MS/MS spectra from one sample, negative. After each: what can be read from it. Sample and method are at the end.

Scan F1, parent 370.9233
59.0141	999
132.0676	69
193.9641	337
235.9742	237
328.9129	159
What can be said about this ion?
Reads as inorganic or metal-containing ion. (p = 0.80). Retention time: 550 s. Energy setting: 40.

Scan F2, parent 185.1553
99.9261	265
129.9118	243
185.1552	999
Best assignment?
Ion formula probably C11H21O2-. The spectrum may be mixed. Retention time: 549 s. Energy setting: 40.

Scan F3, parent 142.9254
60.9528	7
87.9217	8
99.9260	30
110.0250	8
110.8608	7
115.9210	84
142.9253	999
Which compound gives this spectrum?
Ion formula probably C3BrN2-. This scan alone may not settle the call. Retention time: 551 s. Energy setting: 40.

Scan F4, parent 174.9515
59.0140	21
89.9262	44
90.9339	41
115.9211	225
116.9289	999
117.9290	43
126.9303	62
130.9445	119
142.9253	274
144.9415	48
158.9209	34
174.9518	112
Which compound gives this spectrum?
Reads as inorganic or metal-containing ion. (p = 0.80). Retention time: 546 s. Energy setting: 40.

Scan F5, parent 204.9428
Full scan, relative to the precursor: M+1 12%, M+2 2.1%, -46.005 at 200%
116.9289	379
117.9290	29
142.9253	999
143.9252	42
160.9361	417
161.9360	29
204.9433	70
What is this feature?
Reads as inorganic or metal-containing ion. (p = 0.80). Retention time: 552 s. Energy setting: 40.

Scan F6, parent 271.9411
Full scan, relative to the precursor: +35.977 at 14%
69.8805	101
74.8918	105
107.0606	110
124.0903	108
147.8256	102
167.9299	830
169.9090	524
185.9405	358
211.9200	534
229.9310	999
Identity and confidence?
Reads as inorganic or metal-containing ion. (p = 0.80). Retention time: 554 s. Energy setting: 40.

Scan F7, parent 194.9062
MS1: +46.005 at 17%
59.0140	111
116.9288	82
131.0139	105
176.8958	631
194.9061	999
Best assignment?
Reads as inorganic or metal-containing ion. (p = 0.65). Retention time: 548 s. Energy setting: 40.

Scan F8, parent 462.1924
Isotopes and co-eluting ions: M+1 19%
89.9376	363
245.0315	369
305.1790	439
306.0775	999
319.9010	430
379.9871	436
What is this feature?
Tentatively 4-hydroxynonenal glutathione, CCCCCC(O)C(CC=O)SCC(NC(=O)CCC(N)C(=O)O)C(=O)NCC(=O)O or a related isomer (C19H33N3O8S, [M-H]-). This scan alone may not settle the call. (p = 0.67). Retention time: 553 s. Energy setting: 40.
Chance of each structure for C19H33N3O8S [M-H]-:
11% GSHNA, CCCCCC1OC(O)CC1SCC(NC(=O)CCC(N)C(=O)O)C(=O)NCC(=O)O
8% 4-hydroxynonenal glutathione, CCCCCC(O)C(CC=O)SCC(NC(=O)CCC(N)C(=O)O)C(=O)NCC(=O)O
81% not listed
Annotated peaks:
245.0315: C9H9O8-
306.0775: C10H16N3O6S-

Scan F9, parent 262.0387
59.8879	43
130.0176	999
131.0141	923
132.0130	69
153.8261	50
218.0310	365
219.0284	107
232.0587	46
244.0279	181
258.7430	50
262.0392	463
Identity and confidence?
Reads as metal adduct ion. (p = 0.60). Retention time: 554 s. Energy setting: 40.

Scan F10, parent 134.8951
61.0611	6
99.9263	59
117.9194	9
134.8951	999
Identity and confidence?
Reads as inorganic or metal-containing ion. This scan alone may not settle the call. (p = 0.74). Retention time: 554 s. Energy setting: 40.

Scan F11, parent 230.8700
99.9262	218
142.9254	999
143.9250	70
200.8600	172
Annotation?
Reads as inorganic or metal-containing ion. (p = 0.80). Retention time: 546 s. Energy setting: 40.

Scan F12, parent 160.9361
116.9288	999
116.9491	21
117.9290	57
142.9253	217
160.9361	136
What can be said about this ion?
Reads as inorganic or metal-containing ion. (p = 0.80). Retention time: 553 s. Energy setting: 40.

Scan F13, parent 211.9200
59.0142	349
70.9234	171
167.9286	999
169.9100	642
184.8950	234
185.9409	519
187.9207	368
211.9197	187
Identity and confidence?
Reads as inorganic or metal-containing ion. (p = 0.80). Retention time: 547 s. Energy setting: 40.

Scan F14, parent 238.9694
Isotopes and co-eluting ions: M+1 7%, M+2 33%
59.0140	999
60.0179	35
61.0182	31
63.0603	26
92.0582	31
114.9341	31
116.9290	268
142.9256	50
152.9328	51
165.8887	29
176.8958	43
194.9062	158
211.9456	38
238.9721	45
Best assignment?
Formula candidates: C6H7O6S2- (37% of fragment height). If right, neutral C6H8O6S2, [M-H]-. Assuming C6H7O6S2-: peaks explained: 152.9328 C2HO4S2-, 59.0140 C2H3O2-. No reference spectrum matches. Retention time: 553 s. Energy setting: 40.

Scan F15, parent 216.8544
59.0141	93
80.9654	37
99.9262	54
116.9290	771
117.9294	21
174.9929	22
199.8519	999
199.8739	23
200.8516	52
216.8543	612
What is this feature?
Reads as inorganic or metal-containing ion. (p = 0.80). Retention time: 545 s. Energy setting: 40.

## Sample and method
Organism or sample type: Mus musculus
MS platform: Thermo Q Exactive HF hybrid Orbitrap
Study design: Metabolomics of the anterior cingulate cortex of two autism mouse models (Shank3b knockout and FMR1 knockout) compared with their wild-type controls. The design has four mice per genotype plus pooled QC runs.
Sample metadata: material: anterior cingulate cortex; genotype: FMR1 knockout; chromatography: Reversed phase; Thermo Hypersil GOLD aQ (100 x 2.1mm,1.9um); treatment: KO; sample source: Anterior Cingulate Cortex
Study: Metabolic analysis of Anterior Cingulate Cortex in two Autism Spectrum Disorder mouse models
